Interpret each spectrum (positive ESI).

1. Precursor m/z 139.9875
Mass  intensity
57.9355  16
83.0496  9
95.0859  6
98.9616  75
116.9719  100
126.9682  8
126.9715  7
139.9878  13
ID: No formula scored well. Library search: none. RT 855 s.

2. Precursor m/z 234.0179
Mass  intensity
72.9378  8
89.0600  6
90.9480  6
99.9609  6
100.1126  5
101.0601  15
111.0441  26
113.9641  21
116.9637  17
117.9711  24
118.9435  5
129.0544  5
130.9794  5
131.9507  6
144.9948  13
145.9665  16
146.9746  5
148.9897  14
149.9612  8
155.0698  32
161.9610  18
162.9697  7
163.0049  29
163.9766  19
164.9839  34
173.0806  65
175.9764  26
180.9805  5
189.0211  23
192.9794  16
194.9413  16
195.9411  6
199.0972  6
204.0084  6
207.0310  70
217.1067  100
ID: Reads as iron adduct ion (FeC7H14O5+). (p = 0.87). RT 857 s.

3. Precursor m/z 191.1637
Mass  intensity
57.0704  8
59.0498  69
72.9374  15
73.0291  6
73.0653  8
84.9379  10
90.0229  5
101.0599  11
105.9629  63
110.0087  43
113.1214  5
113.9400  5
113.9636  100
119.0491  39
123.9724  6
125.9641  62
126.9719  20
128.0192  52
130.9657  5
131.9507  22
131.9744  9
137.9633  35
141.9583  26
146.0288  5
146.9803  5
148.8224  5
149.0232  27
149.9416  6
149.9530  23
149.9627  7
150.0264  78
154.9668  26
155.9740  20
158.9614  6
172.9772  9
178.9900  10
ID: Composition C10H23O3+; not identified further. This scan alone may not settle the call. Some main peaks are unassigned, so the spectrum may be mixed. RT 857 s.

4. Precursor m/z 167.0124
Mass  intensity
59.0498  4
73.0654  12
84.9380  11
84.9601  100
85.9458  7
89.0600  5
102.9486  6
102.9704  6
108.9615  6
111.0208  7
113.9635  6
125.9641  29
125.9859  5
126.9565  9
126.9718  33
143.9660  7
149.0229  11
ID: Likely inorganic or metal-containing ion. (p = 0.65). RT 858 s.

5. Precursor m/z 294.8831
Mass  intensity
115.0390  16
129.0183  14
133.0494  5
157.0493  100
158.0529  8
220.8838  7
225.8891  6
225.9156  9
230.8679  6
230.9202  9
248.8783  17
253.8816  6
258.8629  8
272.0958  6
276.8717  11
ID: Losses from the precursor: CH2O2 to 248.8783. No formula scored well. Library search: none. RT 857 s.

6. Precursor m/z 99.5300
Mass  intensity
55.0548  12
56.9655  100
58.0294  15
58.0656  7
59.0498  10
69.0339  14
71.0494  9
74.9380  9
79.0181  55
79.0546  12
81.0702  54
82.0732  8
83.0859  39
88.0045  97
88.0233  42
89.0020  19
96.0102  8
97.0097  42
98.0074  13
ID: No formula scored well. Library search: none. RT 854 s.

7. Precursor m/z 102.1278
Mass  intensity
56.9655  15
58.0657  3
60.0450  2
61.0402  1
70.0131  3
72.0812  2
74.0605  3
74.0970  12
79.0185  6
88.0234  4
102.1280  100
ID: Ion C6H16N+, likely [M+H]+ of C6H15N; structure open. RT 856 s.

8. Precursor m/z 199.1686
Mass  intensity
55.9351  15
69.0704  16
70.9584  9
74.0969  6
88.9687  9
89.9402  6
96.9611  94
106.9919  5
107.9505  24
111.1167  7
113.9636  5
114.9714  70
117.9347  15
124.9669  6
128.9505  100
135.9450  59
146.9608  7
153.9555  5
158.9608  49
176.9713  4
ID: Tentative composition C12H23O2+. Some main peaks are unassigned, so the spectrum may be mixed. RT 862 s.

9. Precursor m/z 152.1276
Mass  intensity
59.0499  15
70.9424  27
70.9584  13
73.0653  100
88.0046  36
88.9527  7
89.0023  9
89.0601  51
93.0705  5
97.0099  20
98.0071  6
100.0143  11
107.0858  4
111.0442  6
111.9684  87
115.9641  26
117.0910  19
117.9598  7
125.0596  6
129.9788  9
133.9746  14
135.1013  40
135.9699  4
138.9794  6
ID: Tentatively 2-(2-Ethoxyethoxy)ethanol, CCOCCOCCO (C6H14O3, [M+NH4]+). Some main peaks are unassigned, so the spectrum may be mixed. RT 861 s.

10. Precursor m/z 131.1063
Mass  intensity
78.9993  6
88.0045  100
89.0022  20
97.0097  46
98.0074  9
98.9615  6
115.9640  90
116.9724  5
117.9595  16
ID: Tentative composition C7H15O2+. Another ion of the same compound would help confirm this. Some main peaks are unassigned, so the spectrum may be mixed. RT 852 s.

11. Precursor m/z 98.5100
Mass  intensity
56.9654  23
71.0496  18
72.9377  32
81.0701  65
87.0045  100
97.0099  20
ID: No formula scored well. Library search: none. RT 857 s.

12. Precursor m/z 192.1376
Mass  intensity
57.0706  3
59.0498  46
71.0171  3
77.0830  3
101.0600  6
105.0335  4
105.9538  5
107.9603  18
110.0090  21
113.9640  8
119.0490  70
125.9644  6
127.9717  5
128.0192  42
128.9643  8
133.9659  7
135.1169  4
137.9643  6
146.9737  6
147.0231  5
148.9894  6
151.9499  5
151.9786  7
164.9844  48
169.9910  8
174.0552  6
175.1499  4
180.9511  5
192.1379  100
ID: Composition C12H18NO+; not identified further. RT 856 s.

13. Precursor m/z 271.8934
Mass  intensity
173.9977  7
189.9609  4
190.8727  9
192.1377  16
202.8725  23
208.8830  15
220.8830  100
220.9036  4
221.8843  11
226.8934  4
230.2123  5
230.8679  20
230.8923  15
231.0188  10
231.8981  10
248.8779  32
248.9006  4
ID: Likely inorganic or metal-containing ion. (p = 0.80). RT 857 s.

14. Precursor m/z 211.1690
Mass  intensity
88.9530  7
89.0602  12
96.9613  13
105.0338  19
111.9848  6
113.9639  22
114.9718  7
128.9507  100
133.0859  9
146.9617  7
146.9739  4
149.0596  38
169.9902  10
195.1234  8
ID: Composition C13H23O2+; not identified further. This scan alone may not settle the call. Some main peaks are unassigned, so the spectrum may be mixed. RT 858 s.

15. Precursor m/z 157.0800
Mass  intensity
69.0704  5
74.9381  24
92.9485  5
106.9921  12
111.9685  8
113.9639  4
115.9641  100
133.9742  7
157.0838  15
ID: Likely inorganic or metal-containing ion. This scan alone may not settle the call. (p = 0.78). RT 861 s.

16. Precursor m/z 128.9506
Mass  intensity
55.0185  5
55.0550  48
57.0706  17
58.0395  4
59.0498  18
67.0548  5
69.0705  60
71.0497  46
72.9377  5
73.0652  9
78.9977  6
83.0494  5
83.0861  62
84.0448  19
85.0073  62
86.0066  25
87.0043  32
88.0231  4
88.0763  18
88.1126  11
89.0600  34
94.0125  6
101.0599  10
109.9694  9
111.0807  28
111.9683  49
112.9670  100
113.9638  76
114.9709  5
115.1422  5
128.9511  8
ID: No formula scored well. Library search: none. RT 855 s.

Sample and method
Organisms in the study include: Bacteria, Fungi
Acquired on: Q Exactive Plus
Material: building material coupon swab
Setting: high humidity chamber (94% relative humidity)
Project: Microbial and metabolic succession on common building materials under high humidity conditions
Tags: metabolomics, built environment
Accession: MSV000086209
